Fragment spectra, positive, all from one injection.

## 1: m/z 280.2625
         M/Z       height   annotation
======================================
     95.0841          145 C7H11+ (loss of C11H23NO)
     97.1023           65 C7H13+ (loss of C11H21NO)
    109.1005          113 C8H13+ (loss of C10H21NO)
    113.0956           53 C7H13O+ (loss of C11H21N)
    114.0931          107 C6H12NO+ (loss of C12H22)
    123.1161           55 C9H15+ (loss of C9H19NO)
    137.1277           70
    161.1380           52
    165.1613           52
    175.1457           61
    179.1710           88
    184.1726          101
    189.1623           53
    245.1893           59
    245.2253          332 C18H29+ (loss of H2O + NH3)
    263.2352          519 C18H31O+ (loss of NH3)
    264.2359          144
    280.2622         1000 C18H34NO+ (precursor)
A weak lead: FA 18:2 amide, C18H33NO, [M+H]+. Retention 6.8 min.

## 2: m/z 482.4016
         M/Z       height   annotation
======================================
     89.0594           61
    133.0497           53    C5H9O4+
    133.0849          256
    177.1110          146
    178.1063           72  C7H16NO4+
    211.1041           59
    239.1556           53
    271.2444           70
    271.2710           70
    277.2176           69
    283.1719          369
    421.3409          126
    463.3615           50
    465.2856          164
    465.3805         1000 C25H53O7+ (loss of NH3)
    466.3849          182
    480.3403           61
    482.4009          463 C25H56NO7+ (precursor)
Ion formula probably C25H56NO7+. This ion alone may not settle the call. Retention 6.8 min.

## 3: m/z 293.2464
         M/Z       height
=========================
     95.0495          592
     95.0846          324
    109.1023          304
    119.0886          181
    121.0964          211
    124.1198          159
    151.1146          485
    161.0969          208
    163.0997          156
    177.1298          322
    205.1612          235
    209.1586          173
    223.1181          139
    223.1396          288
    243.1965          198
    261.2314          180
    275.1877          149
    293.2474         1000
Ion formula probably C19H33O2+. Retention 6.8 min.

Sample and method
Organism or sample type: Homo sapiens
Instrument: maXis
Preparation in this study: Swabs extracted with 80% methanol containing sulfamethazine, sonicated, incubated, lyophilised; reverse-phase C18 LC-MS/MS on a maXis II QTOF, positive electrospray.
Clinical group: deceased
Material: skin swab
Method: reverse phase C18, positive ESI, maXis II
Extract: 80% methanol
Treatment: decomposition of donor body outdoors
Data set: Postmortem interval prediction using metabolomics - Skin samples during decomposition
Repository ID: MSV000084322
